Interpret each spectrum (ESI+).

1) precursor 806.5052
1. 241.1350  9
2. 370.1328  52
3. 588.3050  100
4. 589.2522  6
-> Likely formula C48H69N3O6 ([M+Na]+, ion C48H69N3NaO6+). Likely class: Benzene and substituted derivatives. This scan alone may not settle the call. Retention 844 s.
Candidates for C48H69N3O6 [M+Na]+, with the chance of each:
  Irganox 3114, CC(C)(C)c1cc(Cn2c(=O)n(Cc3cc(C(C)(C)C)c(O)c(C(C)(C)C)c3)c(=O)n(Cc3cc(C(C)(C)C)c(O)c(C(C)(C)C)c3)c2=O)cc(C(C)(C)C)c1O 30%
  not listed 70%
Fragment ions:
  370.1328 C26H16N3+

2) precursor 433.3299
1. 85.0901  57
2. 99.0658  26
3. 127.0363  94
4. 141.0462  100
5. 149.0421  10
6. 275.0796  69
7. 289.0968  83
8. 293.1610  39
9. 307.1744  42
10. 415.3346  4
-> Best ion formula, uncertain: C27H45O4+. This scan alone may not settle the call. Some main peaks are unassigned, so the spectrum may be mixed. Retention 855 s.

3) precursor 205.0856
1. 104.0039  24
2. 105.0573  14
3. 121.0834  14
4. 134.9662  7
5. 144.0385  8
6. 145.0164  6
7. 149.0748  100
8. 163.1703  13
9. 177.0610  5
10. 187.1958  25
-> Best ion formula, uncertain: C12H13O3+. This scan alone may not settle the call. Some main peaks are unassigned, so the spectrum may be mixed. Retention 786 s.

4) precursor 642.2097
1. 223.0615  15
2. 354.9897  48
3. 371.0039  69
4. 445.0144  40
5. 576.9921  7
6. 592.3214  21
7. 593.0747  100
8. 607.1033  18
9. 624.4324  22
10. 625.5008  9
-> Likely siloxane background ion. This scan alone may not settle the call. Retention 784 s.

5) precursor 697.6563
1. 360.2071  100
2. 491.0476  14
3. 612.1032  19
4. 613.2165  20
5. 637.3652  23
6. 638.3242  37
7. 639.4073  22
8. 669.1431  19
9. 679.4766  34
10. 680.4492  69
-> Composition C44H86N2NaO2+; not identified further. Another ion of the same compound would help confirm this. Some main peaks are unassigned, so the spectrum may be mixed. Retention 832 s.

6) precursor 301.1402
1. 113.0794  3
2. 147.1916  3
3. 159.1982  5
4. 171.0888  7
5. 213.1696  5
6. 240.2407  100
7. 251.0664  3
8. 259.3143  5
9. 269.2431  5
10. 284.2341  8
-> Best ion formula, uncertain: C16H22NaO4+. This scan alone may not settle the call. Retention 861 s.

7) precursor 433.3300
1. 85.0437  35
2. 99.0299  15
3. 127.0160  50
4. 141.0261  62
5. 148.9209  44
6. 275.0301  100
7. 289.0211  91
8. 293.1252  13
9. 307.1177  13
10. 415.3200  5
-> Best ion formula, uncertain: C27H45O4+. This scan alone may not settle the call. Some main peaks are unassigned, so the spectrum may be mixed. Retention 895 s.

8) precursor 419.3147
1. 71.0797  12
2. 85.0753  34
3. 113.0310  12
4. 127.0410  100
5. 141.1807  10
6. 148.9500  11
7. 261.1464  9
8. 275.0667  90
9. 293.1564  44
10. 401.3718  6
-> Composition C26H43O4+; not identified further. This scan alone may not settle the call. Some main peaks are unassigned, so the spectrum may be mixed. Retention 788 s.

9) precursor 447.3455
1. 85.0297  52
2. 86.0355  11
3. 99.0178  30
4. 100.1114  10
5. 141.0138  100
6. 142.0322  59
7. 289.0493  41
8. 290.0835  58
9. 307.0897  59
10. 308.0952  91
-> Best ion formula, uncertain: C28H47O4+. This scan alone may not settle the call. Some main peaks are unassigned, so the spectrum may be mixed. Retention 901 s.

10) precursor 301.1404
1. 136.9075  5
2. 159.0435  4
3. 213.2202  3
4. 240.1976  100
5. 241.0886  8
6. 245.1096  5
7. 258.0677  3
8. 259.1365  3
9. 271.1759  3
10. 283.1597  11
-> Composition C16H22NaO4+; not identified further. Another ion of the same compound would help confirm this. Retention 799 s.

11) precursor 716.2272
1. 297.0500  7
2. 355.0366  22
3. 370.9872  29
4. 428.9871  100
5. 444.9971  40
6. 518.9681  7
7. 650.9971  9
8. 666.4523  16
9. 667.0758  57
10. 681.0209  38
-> Likely siloxane background ion. This scan alone may not settle the call. Retention 907 s.

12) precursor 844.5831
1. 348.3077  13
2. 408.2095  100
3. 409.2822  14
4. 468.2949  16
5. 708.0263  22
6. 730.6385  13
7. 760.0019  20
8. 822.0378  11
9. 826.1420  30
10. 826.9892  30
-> Tentatively the lipid PE 44:8 (C49H82NO8P, [M+H]+). Retention 858 s.

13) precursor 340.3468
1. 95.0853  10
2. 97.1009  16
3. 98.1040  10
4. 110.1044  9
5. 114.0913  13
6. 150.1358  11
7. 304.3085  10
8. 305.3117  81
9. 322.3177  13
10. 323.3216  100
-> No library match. No confident formula. Neutral losses: NH3 to 323.3216. Low-mass fragments fit 114.0913 C6H12NO+, 97.1009 C7H13+, 95.0853 C7H11+. Retention 828 s.

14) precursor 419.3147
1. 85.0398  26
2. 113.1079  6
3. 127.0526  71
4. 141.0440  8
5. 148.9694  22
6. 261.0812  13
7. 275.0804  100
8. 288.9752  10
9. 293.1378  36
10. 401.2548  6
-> Composition C26H43O4+; not identified further. This scan alone may not settle the call. Some main peaks are unassigned, so the spectrum may be mixed. Retention 812 s.

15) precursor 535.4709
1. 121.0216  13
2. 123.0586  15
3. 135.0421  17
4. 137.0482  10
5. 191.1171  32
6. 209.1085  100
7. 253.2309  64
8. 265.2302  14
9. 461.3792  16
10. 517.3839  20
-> Composition C34H63O4+; not identified further. This scan alone may not settle the call. Retention 825 s.

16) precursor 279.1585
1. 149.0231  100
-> Likely formula C16H22O4 ([M+H]+, ion C16H23O4+). Retention 875 s.
Candidates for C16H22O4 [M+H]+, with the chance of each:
  Dibutyl phthalate, CCCCOC(=O)c1ccccc1C(=O)OCCCC 29%
  Diisobutyl phthalate, CC(C)COC(=O)c1ccccc1C(=O)OCC(C)C 8%
  Octyl hydrogen phthalate, CCCCCCCCOC(=O)c1ccccc1C(=O)O 7%
  not listed 56%
Fragment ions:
  149.0231 C8H5O3+

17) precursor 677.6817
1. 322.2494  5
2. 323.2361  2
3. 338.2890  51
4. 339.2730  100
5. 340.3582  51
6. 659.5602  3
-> Best ion formula, uncertain: C44H87N2O2+. The selected precursor is its M+2 isotope peak. Retention 830 s.

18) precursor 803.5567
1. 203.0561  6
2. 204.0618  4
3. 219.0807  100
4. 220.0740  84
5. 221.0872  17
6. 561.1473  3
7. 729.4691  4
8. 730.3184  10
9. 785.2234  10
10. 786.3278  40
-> Tentatively Irganox 3114, CC(C)(C)c1cc(Cn2c(=O)n(Cc3cc(C(C)(C)C)c(O)c(C(C)(C)C)c3)c(=O)n(Cc3cc(C(C)(C)C)c(O)c(C(C)(C)C)c3)c2=O)cc(C(C)(C)C)c1O or a related isomer (C48H69N3O6, [M+NH4]+). The selected precursor is its M+2 isotope peak. Retention 845 s.

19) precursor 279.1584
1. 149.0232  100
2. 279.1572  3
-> Likely formula C16H22O4 ([M+H]+, ion C16H23O4+). Likely class: Benzene and substituted derivatives. Retention 833 s.
Candidates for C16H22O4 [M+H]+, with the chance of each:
  Dibutyl phthalate, CCCCOC(=O)c1ccccc1C(=O)OCCCC 27%
  Octyl hydrogen phthalate, CCCCCCCCOC(=O)c1ccccc1C(=O)O 5%
  Diisobutyl phthalate, CC(C)COC(=O)c1ccccc1C(=O)OCC(C)C 5%
  not listed 63%
Fragment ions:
  279.1572 C16H23O4+ precursor
  149.0232 C8H5O3+

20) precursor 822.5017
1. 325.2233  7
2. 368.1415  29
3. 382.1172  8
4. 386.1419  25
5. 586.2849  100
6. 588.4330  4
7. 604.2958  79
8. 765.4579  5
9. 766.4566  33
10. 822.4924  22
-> Best ion formula, uncertain: C48H69N3NaO7+. This scan alone may not settle the call. Retention 808 s.

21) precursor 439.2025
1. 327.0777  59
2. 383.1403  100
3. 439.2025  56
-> Likely formula C26H31O4P ([M+H]+, ion C26H32O4P+). Retention 904 s.
Candidates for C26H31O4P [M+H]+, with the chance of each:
  bis(4-tert-butylphenyl) phenyl phosphate, CC(C)(C)c1ccc(OP(=O)(Oc2ccccc2)Oc2ccc(C(C)(C)C)cc2)cc1 30%
  bis(2-tert-butylphenyl) phenyl phosphate, CC(C)(C)c1ccccc1OP(=O)(Oc1ccccc1)Oc1ccccc1C(C)(C)C 12%
  (2,4-ditert-butylphenyl) diphenyl phosphate, CC(C)(C)c1ccc(OP(=O)(Oc2ccccc2)Oc2ccccc2)c(C(C)(C)C)c1 3%
  not listed 55%
Fragment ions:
  439.2025 C26H32O4P+ precursor
  383.1403 C22H24O4P+ loss of C4H8
  327.0777 C18H16O4P+

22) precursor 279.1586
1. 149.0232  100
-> Likely formula C16H22O4 ([M+H]+, ion C16H23O4+). Likely class: Benzene and substituted derivatives. Retention 797 s.
Candidates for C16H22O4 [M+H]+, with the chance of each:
  Diisobutyl phthalate, CC(C)COC(=O)c1ccccc1C(=O)OCC(C)C 29%
  Dibutyl phthalate, CCCCOC(=O)c1ccccc1C(=O)OCCCC 7%
  Octyl hydrogen phthalate, CCCCCCCCOC(=O)c1ccccc1C(=O)O 6%
  not listed 58%
Fragment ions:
  149.0232 C8H5O3+

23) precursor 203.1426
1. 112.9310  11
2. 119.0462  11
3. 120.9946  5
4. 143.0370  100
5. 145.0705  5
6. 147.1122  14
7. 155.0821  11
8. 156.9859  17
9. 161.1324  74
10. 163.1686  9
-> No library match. No confident formula. Neutral losses: C2H2O to 161.1324. Low-mass fragments fit 161.1324 C12H17+. Retention 851 s.

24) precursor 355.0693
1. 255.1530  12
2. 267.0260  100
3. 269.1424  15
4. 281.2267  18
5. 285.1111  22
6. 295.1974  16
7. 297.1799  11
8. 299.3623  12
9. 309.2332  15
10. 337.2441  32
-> Likely siloxane background ion. This scan alone may not settle the call. Retention 823 s.

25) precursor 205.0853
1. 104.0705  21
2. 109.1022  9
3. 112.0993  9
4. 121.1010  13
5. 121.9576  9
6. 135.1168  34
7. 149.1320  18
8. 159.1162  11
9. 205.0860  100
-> Composition C12H13O3+; not identified further. This scan alone may not settle the call. Retention 839 s.

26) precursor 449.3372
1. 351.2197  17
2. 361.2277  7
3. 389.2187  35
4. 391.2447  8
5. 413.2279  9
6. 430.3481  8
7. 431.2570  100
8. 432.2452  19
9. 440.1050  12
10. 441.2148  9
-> Best ion formula, uncertain: C26H45N2O4+. This scan alone may not settle the call. Some main peaks are unassigned, so the spectrum may be mixed. Retention 796 s.

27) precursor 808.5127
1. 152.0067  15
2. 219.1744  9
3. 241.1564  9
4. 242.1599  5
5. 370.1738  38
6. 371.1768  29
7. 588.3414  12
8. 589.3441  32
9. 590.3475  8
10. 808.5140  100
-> Best ion formula, uncertain: C48H69N3NaO6+. The selected precursor is its M+2 isotope peak. Retention 848 s.

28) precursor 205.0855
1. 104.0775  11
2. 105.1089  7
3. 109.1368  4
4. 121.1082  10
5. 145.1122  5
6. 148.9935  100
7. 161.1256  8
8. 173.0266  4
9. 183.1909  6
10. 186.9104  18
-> Best ion formula, uncertain: C12H13O3+. This scan alone may not settle the call. Some main peaks are unassigned, so the spectrum may be mixed. Retention 872 s.

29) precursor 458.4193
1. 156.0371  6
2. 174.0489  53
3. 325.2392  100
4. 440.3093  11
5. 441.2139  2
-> Composition C27H56NO4+; not identified further. This scan alone may not settle the call. Some main peaks are unassigned, so the spectrum may be mixed. Retention 876 s.

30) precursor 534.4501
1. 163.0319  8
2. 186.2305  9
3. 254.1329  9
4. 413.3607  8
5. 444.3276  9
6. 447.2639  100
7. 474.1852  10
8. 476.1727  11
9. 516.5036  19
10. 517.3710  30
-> Best ion formula, uncertain: C33H60NO4+. This scan alone may not settle the call. Some main peaks are unassigned, so the spectrum may be mixed. Retention 904 s.

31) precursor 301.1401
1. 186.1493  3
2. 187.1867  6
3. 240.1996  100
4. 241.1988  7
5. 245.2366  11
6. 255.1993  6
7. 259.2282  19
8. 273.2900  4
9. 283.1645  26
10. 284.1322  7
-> Composition C16H22NaO4+; not identified further. Another ion of the same compound would help confirm this. Retention 828 s.

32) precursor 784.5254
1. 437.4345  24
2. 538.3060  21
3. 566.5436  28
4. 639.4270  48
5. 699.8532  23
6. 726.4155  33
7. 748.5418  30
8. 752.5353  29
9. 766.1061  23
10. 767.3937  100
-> Best ion formula, uncertain: C48H70N3O6+. Another ion of the same compound would help confirm this. Retention 847 s.

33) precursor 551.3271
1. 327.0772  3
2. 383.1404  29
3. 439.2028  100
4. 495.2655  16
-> Tentatively bis(2,4-ditert-butylphenyl) phenyl phosphate, CC(C)(C)c1ccc(OP(=O)(Oc2ccccc2)Oc2ccc(C(C)(C)C)cc2C(C)(C)C)c(C(C)(C)C)c1 (C34H47O4P, [M+H]+). Likely class: Organic phosphoric acids and derivatives. Retention 901 s.
Candidates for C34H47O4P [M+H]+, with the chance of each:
  bis(2,4-ditert-butylphenyl) phenyl phosphate, CC(C)(C)c1ccc(OP(=O)(Oc2ccccc2)Oc2ccc(C(C)(C)C)cc2C(C)(C)C)c(C(C)(C)C)c1 55%
  not listed 45%
Fragment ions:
  495.2655 C30H40O4P+ loss of C4H8
  439.2028 C26H32O4P+
  383.1404 C22H24O4P+

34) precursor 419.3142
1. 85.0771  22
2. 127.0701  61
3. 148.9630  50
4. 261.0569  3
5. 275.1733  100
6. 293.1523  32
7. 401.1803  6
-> Best ion formula, uncertain: C26H43O4+. This scan alone may not settle the call. Some main peaks are unassigned, so the spectrum may be mixed. Retention 838 s.

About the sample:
Species: Homo sapiens
Mass spectrometer: LTQ Velos ETD
Material: cerebrospinal fluid
Method: lipidomics LC-MS/MS positive mode
Clinical group: undiagnosed disease patient or family member
Project: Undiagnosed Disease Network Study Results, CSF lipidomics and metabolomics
